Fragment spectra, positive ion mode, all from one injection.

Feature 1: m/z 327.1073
89.060 ... 9556 C4H9O2+
98.984 ... 10000
133.086 ... 7554 C6H13O3+
174.992 ... 3616
175.076 ... 2052 C11H11O2+
177.112 ... 1759
189.091 ... 1973 C12H13O2+
203.071 ... 1636 C12H11O3+
216.178 ... 1682
217.086 ... 2983 C13H13O3+
219.102 ... 1705 C13H15O3+
221.081 ... 1638 C12H13O4+
235.097 ... 2539 C13H15O4+
245.081 ... 2253 C14H13O4+
263.092 ... 3601 C14H15O5+
263.127 ... 1935
281.102 ... 2786 C14H17O6+
291.086 ... 2185 C15H15O6+
291.121 ... 2113
309.095 ... 5005
310.128 ... 2256
327.105 ... 3853 C15H19O8+ precursor
Ion C15H19O8+, likely [M+H]+ of C15H18O8; structure open. It comes off at 516 s.

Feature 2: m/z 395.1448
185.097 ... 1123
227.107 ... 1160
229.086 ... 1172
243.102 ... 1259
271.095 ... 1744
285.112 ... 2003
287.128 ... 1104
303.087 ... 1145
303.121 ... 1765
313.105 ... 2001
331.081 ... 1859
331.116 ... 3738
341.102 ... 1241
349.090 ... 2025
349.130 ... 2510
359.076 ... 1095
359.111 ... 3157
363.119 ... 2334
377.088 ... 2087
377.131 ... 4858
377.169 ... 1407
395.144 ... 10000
Losses from the precursor: CH4O to 363.119. It comes off at 516 s.

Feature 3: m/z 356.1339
91.057 ... 3046
182.082 ... 1592 C9H12NO3+
220.097 ... 1343 C12H14NO3+
264.086 ... 1375 C13H14NO5+
278.103 ... 1949 C14H16NO5+
286.010 ... 1518
292.082 ... 1687 C14H14NO6+
292.120 ... 2578
293.102 ... 1620 C15H17O6+
296.113 ... 2046 C14H18NO6+
306.096 ... 2729
310.094 ... 2088
310.128 ... 3356
320.112 ... 3655 C16H18NO6+
321.097 ... 2565 C16H17O7+
321.134 ... 2383
324.108 ... 2516 C15H18NO7+
338.088 ... 2987
338.123 ... 8323 C16H20NO7+
338.161 ... 1631
339.106 ... 2776
356.132 ... 10000 C16H22NO8+ precursor
Ion C16H22NO8+, likely [M+H]+ of C16H21NO8; structure open. It comes off at 517 s.

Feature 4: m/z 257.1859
100.112 ... 10000 C6H14N+
130.086 ... 2258 C6H12NO2+
151.076 ... 471
179.071 ... 543
193.086 ... 662
211.097 ... 652
221.081 ... 404
239.092 ... 691
257.186 ... 2488 C13H25N2O3+ precursor
Ion C13H25N2O3+, likely [M+H]+ of C13H24N2O3; structure open. It comes off at 517 s.
Possible structures for C13H24N2O3 [M+H]+ (probability): CCC(C)C(NC)C(=O)N1CCCC1C(=O)OC (in silico), p=0.12; something else, p=0.88

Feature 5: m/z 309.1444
138.092 ... 562 C8H12NO+
175.075 ... 534 C11H11O2+
189.091 ... 509 C12H13O2+
201.091 ... 461 C13H13O2+
203.071 ... 547 C12H11O3+
217.086 ... 848 C13H13O3+
219.102 ... 403 C13H15O3+
220.097 ... 490 C12H14NO3+
245.081 ... 717 C14H13O4+
245.117 ... 564
246.112 ... 640 C14H16NO3+
247.144 ... 679 C14H19N2O2+
249.088 ... 510 C12H13N2O4+
263.091 ... 960 C14H15O5+
263.128 ... 468
263.142 ... 594
273.126 ... 787
277.119 ... 888 C14H17N2O4+
291.100 ... 2634
291.136 ... 2749
292.118 ... 908 C15H18NO5+
309.145 ... 10000 C15H21N2O5+ precursor
Composition C15H21N2O5+; not identified further. It comes off at 518 s.

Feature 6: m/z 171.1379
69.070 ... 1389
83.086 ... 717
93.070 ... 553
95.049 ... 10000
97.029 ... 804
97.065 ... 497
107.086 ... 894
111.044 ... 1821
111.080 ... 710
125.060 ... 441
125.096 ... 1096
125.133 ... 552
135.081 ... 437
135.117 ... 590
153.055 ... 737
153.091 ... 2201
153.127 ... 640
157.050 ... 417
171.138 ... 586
Ion C10H19O2+, likely [M+H]+ of C10H18O2; structure open. Much of the strong signal is not assigned to this ion. It comes off at 518 s.

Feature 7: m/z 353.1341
201.092 ... 1802 C13H13O2+
215.070 ... 1171 C13H11O3+
215.107 ... 1244 C14H15O2+
217.086 ... 1341 C13H13O3+
229.086 ... 1500 C14H13O3+
243.102 ... 2508 C15H15O3+
245.117 ... 1231 C15H17O3+
247.096 ... 1219 C14H15O4+
261.075 ... 1140 C14H13O5+
261.111 ... 1889
271.096 ... 1681
289.105 ... 3205
293.116 ... 1239
307.118 ... 1771
317.099 ... 2108
321.110 ... 2187
321.144 ... 1797
335.112 ... 2403
335.124 ... 3553 C16H19N2O6+
335.163 ... 1987
336.108 ... 1352 C16H18NO7+
353.134 ... 10000 C16H21N2O7+ precursor
Tentative composition C16H21N2O7+. The call may need more than this one scan. It comes off at 518 s.

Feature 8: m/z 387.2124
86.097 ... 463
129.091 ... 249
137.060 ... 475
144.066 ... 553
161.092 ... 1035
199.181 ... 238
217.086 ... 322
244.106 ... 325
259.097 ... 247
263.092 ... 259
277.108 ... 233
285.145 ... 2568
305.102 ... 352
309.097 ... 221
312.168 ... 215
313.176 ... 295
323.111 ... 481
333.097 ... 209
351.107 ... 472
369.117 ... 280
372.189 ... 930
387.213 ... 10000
Low-mass fragments fit 161.092 C6H13N2O3+, 144.066 C6H10NO3+, 137.060 C8H9O2+, 129.091 C7H13O2+, 86.097 C5H12N+. Commonly read as 86.097 (leucine or isoleucine immonium), though other structures fit. Tentative formulas, best first: C18H31N2O7+ (65% of fragment height). It comes off at 519 s.

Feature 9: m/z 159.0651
57.034 ... 3516 C3H5O+
57.070 ... 1755 C4H9+
69.070 ... 1825 C5H9+
71.049 ... 4951 C4H7O+
81.070 ... 3962 C6H9+
85.028 ... 2170 C4H5O2+
85.065 ... 1439 C5H9O+
89.060 ... 3032 C4H9O2+
95.086 ... 10000
97.065 ... 1345 C6H9O+
99.044 ... 7808 C5H7O2+
99.080 ... 1921
103.076 ... 1842 C5H11O2+
113.060 ... 7578 C6H9O2+
113.096 ... 4011
117.055 ... 1567 C5H9O3+
123.081 ... 2786
127.039 ... 3130 C6H7O3+
131.086 ... 2754
141.055 ... 2341 C7H9O3+
141.091 ... 5288
159.065 ... 9722 C7H11O4+ precursor
Composition C7H11O4+; not identified further. It comes off at 519 s.

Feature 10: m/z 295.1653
72.081 ... 4093 C4H10N+
136.076 ... 2735 C8H10NO+
137.060 ... 902 C8H9O2+
161.096 ... 718 C11H13O+
179.070 ... 3453 C10H11O3+
189.091 ... 921 C12H13O2+
196.097 ... 10000 C10H14NO3+
203.071 ... 749 C12H11O3+
203.107 ... 901 C13H15O2+
221.093 ... 796 C11H13N2O3+
231.065 ... 628
231.102 ... 1145 C14H15O3+
249.111 ... 851
249.124 ... 1302 C13H17N2O3+
250.144 ... 777 C14H20NO3+
259.095 ... 680
263.103 ... 1055
263.152 ... 650
277.106 ... 670
277.120 ... 1763
278.102 ... 821
295.165 ... 6842 C15H23N2O4+ precursor
[M+H]+ of C15H22N2O4; a weak lead is COC(=O)C(Cc1ccc(O)cc1)NC(=O)C(N)C(C)C or something close to it. Class: Carboxylic acids and derivatives. It comes off at 520 s.

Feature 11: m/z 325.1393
177.091 ... 1285 C11H13O2+
191.107 ... 1135 C12H15O2+
201.091 ... 1215 C13H13O2+
215.107 ... 1557 C14H15O2+
233.081 ... 1615 C13H13O4+
233.117 ... 1339 C14H17O3+
243.102 ... 1355
251.139 ... 7581 C13H19N2O3+
261.075 ... 1385 C14H13O5+
261.112 ... 2636
266.163 ... 8511
279.085 ... 1906
279.137 ... 1336
280.118 ... 1333 C14H18NO5+
289.105 ... 1749
293.114 ... 2273 C14H17N2O5+
307.078 ... 1474
307.115 ... 1301
307.129 ... 4190 C15H19N2O5+
308.113 ... 2493 C15H18NO6+
310.153 ... 8442
325.144 ... 10000 C15H21N2O6+ precursor
Composition C15H21N2O6+; not identified further. It comes off at 520 s.

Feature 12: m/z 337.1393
189.091 ... 555 C12H13O2+
201.091 ... 544 C13H13O2+
217.087 ... 757 C13H13O3+
227.107 ... 620 C15H15O2+
229.122 ... 543 C15H17O2+
231.102 ... 587 C14H15O3+
245.117 ... 822 C15H17O3+
255.101 ... 629
259.108 ... 548 C14H15N2O3+
273.111 ... 978
277.120 ... 1072
291.083 ... 814
291.122 ... 779
291.135 ... 762 C15H19N2O4+
301.107 ... 806
305.114 ... 1744 C15H17N2O5+
319.081 ... 677
319.115 ... 565
319.129 ... 2208 C16H19N2O5+
319.165 ... 575
320.113 ... 822 C16H18NO6+
337.139 ... 10000 C16H21N2O6+ precursor
Tentative composition C16H21N2O6+. This scan alone may not settle the call. It comes off at 521 s.

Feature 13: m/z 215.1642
71.049 ... 1182 C4H7O+
81.070 ... 1256 C6H9+
95.049 ... 764 C6H7O+
95.086 ... 1316 C7H11+
97.065 ... 1165 C6H9O+
99.044 ... 1060 C5H7O2+
107.086 ... 908 C8H11+
109.065 ... 2575 C7H9O+
109.101 ... 2906 C8H13+
111.044 ... 1000 C6H7O2+
123.081 ... 3524
127.076 ... 1264 C7H11O2+
127.112 ... 10000 C8H15O+
137.060 ... 2182
141.055 ... 958
151.075 ... 2839
155.070 ... 2952
165.055 ... 1095
169.086 ... 5846
179.070 ... 1859
179.107 ... 1063
197.081 ... 2202
Ion C12H23O3+, likely [M+H]+ of C12H22O3; structure open. It comes off at 521 s.

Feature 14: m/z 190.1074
85.065 ... 515 C5H9O+
109.065 ... 636 C7H9O+
127.075 ... 3519 C7H11O2+
137.060 ... 905 C8H9O2+
144.102 ... 792
155.070 ... 8858 C8H11O3+
162.055 ... 10000
173.081 ... 3239 C8H13O4+
Ion C8H16NO4+, likely [M+NH4]+ of C8H12O4; structure open. It comes off at 521 s.

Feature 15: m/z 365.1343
213.091 ... 1058 C14H13O2+
227.107 ... 1009 C15H15O2+
229.122 ... 863 C15H17O2+
231.102 ... 964 C14H15O3+
241.086 ... 1192 C15H13O3+
245.118 ... 863 C15H17O3+
255.101 ... 1212 C16H15O3+
259.097 ... 885 C15H15O4+
273.076 ... 873 C15H13O5+
273.111 ... 1887
301.105 ... 2170
305.113 ... 911 C15H17N2O5+
319.080 ... 1208
319.118 ... 1623
329.099 ... 1588
333.110 ... 1411
333.144 ... 1127
347.076 ... 835
347.114 ... 2398
347.123 ... 2776 C17H19N2O6+
347.164 ... 1592
365.134 ... 10000 C17H21N2O7+ precursor
Tentative composition C17H21N2O7+. It comes off at 521 s.

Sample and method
Listed for the study as a whole: Synechococcus, environmental samples
Mass spectrometer: Q Exactive HF
Preparation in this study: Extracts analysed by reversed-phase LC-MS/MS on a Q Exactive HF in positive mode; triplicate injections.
Material: marine dissolved organic matter
Method: positive mode LC-MS/MS, Q Exactive HF
Data set: DOM Interlab-LCMS 2021 - Lab24
MassIVE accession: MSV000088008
